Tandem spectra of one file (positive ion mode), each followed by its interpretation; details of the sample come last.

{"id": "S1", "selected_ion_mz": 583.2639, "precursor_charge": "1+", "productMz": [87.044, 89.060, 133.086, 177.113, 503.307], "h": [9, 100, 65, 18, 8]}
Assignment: Tentatively O=S(=O)(O)OCCOCCOCCOCCOCCOCCOCCOCCOCCOCCOCCO (C22H46O15S, [M+H]+). Class: Organic sulfuric acids and derivatives. RT 3.9 min.
Annotated peaks: 87.044 = C4H7O2+; 89.060 = C4H9O2+; 177.113 = C8H17O4+; 503.307 = C22H47O12+ (loss of SO3)
Structure candidates for C22H46O15S [M+H]+, most likely first: 52% O=S(=O)(O)OCCOCCOCCOCCOCCOCCOCCOCCOCCOCCOCCO; 48% something else

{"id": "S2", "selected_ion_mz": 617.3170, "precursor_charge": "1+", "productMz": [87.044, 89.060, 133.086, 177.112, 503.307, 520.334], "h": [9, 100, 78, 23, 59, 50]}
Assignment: Ion formula probably C22H53N2O15S+. Another ion of the same compound would help confirm this. RT 3.9 min.
Annotated peaks: 87.044 = C4H7O2+; 89.060 = C4H9O2+; 177.112 = C8H17O4+

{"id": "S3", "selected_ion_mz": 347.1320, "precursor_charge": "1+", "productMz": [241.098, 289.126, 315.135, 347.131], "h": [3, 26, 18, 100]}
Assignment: Likely formula C13H24O9 ([M+Na]+, ion C13H24NaO9+). Another ion of the same compound would help confirm this. RT 3.9 min.
Annotated peaks: 289.126 = C11H22NaO7+ (loss of C2H2O2); 347.131 = precursor

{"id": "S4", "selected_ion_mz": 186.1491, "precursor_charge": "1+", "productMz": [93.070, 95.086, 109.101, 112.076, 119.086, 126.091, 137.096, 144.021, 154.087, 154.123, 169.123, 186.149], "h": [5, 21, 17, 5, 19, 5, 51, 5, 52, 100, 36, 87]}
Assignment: Tentatively methyl 2-[1-(aminomethyl)cyclohexyl]acetate, COC(=O)CC1(CN)CCCCC1 (C10H19NO2, [M+H]+). Class: Carboxylic acids and derivatives. RT 3.9 min.
Annotated peaks: 93.070 = C7H9+ (loss of C3H11NO2); 95.086 = C7H11+ (loss of C3H9NO2); 109.101 = C8H13+ (loss of C2H7NO2); 112.076 = C6H10NO+ (loss of C4H10O); 119.086 = C9H11+ (loss of CH9NO2); 126.091 = C7H12NO+ (loss of C3H8O); 137.096 = C9H13O+ (loss of CH7NO); 154.123 = C9H16NO+ (loss of CH4O); 169.123 = C10H17O2+ (loss of NH3); 186.149 = precursor
Structure candidates for C10H19NO2 [M+H]+, most likely first: 63% methyl 2-[1-(aminomethyl)cyclohexyl]acetate, COC(=O)CC1(CN)CCCCC1; 7% Atagabalin, CC1CC(CN)(CC(=O)O)CC1C; 30% something else

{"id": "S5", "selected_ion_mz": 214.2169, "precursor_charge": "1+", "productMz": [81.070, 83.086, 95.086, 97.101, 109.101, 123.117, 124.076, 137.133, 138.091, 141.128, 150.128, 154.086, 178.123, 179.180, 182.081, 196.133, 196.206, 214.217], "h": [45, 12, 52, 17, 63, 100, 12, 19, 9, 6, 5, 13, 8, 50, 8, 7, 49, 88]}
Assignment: Likely formula C13H27NO ([M+H]+, ion C13H28NO+). RT 3.9 min.
Annotated peaks: 81.070 = C6H9+ (loss of C7H19NO); 83.086 = C6H11+ (loss of C7H17NO); 95.086 = C7H11+ (loss of C6H17NO); 97.101 = C7H13+ (loss of C6H15NO); 109.101 = C8H13+ (loss of C5H15NO); 137.133 = C10H17+ (loss of C3H11NO); 141.128 = C9H17O+ (loss of C4H11N); 179.180 = C13H23+ (loss of H2O + NH3); 196.206 = C13H26N+ (loss of H2O); 214.217 = precursor

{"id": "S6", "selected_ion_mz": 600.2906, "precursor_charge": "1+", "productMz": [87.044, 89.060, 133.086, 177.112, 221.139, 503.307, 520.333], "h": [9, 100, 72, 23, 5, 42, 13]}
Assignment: Tentatively O=S(=O)(O)OCCOCCOCCOCCOCCOCCOCCOCCOCCOCCOCCO (C22H46O15S, [M+NH4]+). RT 3.9 min.
Annotated peaks: 87.044 = C4H7O2+; 89.060 = C4H9O2+; 177.112 = C8H17O4+; 221.139 = C10H21O5+; 503.307 = C22H47O12+ (loss of H3NO3S)
Structure candidates for C22H46O15S [M+NH4]+, most likely first: 67% O=S(=O)(O)OCCOCCOCCOCCOCCOCCOCCOCCOCCOCCOCCO; 33% something else

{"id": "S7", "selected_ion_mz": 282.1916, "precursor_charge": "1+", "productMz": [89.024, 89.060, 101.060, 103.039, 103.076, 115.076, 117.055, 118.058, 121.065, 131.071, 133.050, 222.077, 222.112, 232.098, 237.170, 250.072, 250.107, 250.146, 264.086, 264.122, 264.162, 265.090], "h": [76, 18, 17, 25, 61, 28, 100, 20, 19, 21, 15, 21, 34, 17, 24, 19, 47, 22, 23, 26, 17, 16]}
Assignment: Likely formula C12H24O6 ([M+NH4]+, ion C12H28NO6+). RT 3.9 min.
Annotated peaks: 89.024 = C3H5O3+ (loss of C9H23NO3); 89.060 = C4H9O2+ (loss of C8H19NO4); 101.060 = C5H9O2+ (loss of C7H19NO4); 103.039 = C4H7O3+ (loss of C8H21NO3); 103.076 = C5H11O2+ (loss of C7H17NO4); 115.076 = C6H11O2+ (loss of C6H17NO4); 117.055 = C5H9O3+ (loss of C7H19NO3); 121.065 = C8H9O+ (loss of C4H19NO5); 131.071 = C6H11O3+ (loss of C6H17NO3); 133.050 = C5H9O4+ (loss of C7H19NO2); 237.170 = C11H25O5+ (loss of CH3NO)
Structure candidates for C12H24O6 [M+NH4]+, most likely first: 15% ethyl 3-[2-[2-(2-methoxyethoxy)ethoxy]ethoxy]propanoate, CCOC(=O)CCOCCOCCOCCOC; 5% 18-Crown-6, C1COCCOCCOCCOCCOCCO1; 80% something else

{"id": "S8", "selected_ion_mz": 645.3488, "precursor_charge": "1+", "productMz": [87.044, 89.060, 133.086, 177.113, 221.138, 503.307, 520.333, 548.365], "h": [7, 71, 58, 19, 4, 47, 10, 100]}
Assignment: Low-mass fragments fit 89.060 C4H9O2+, 87.044 C4H7O2+. Possible markers: 89.060 (polyethylene glycol unit). No formula scored well. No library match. RT 3.9 min.

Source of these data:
Source given for the study: environmental samples
Acquired on: Q Exactive
Material: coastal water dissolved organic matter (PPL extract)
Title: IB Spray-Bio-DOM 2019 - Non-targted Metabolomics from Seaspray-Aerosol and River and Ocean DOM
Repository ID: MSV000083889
